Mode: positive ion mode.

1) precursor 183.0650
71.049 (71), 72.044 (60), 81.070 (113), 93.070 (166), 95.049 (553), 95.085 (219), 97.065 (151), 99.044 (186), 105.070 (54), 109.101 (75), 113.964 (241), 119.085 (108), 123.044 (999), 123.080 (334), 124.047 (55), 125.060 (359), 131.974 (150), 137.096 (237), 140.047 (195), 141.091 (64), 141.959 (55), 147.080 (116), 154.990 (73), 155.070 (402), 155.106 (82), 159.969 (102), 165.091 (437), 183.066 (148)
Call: [M+H]+ of C9H10O4; a weak lead is Syringaldehyde, COc1cc(C=O)cc(OC)c1O or something close to it. It comes off at 5.0 min.
Peak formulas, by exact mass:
  71.049 C4H7O+ loss of C5H4O3
  81.070 C6H9+ loss of C3H2O4
  93.070 C7H9+ loss of C2H2O4
  95.049 C6H7O+ loss of C3H4O3
  95.085 C7H11+ loss of C2O4
  97.065 C6H9O+ loss of C3H2O3
  99.044 C5H7O2+ loss of C4H4O2
  105.070 C8H9+ loss of CH2O4
  123.044 C7H7O2+ loss of C2H4O2
  125.060 C7H9O2+ loss of C2H2O2
  140.047 C7H8O3+•
  155.070 C8H11O3+ loss of CO
  183.066 C9H11O4+ precursor
Possible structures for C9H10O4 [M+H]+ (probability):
  Syringaldehyde, COc1cc(C=O)cc(OC)c1O 35%
  COC(=O)C12C=CC(C=CC1)OO2 6%
  methyl 5-formyl-4,5-dihydrooxepine-2-carboxylate, COC(=O)C1=CCC(C=O)C=CO1 6%
  other 53%

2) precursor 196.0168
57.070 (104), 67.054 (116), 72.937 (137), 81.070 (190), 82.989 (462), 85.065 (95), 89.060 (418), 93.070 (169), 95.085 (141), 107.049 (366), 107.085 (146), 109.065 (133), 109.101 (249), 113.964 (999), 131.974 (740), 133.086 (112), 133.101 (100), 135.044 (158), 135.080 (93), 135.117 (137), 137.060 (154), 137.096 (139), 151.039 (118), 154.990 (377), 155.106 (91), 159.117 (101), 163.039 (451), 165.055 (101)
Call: Likely iron adduct ion: FeC6H10N3O+. A better scan would help confirm this. It comes off at 5.0 min.

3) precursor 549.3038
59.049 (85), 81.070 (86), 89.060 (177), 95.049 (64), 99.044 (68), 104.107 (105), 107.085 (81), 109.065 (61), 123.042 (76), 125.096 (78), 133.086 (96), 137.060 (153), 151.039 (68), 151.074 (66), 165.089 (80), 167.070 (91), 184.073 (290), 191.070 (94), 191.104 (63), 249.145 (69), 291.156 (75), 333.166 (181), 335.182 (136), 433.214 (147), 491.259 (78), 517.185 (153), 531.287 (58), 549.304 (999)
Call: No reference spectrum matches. No formula scored well. Small ions: 137.060 C8H9O2+, 133.086 C6H13O3+, 125.096 C8H13O+, 109.065 C7H9O+, 107.085 C8H11+, 104.107 C5H14NO+, 99.044 C5H7O2+, 95.049 C6H7O+, 89.060 C4H9O2+, 81.070 C6H9+, 59.049 C3H7O+. It comes off at 5.0 min.

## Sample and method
Source given for the study: built environment
MS platform: Q Exactive
Preparation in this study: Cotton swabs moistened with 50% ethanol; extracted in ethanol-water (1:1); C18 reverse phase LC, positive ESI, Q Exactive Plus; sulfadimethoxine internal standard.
Setting: office building
Method: C18 positive ESI Q Exactive Plus
Material: linoleum surface swab
Surface location: floor_addIfOfficeOrLab
Extract: 50% ethanol
Title: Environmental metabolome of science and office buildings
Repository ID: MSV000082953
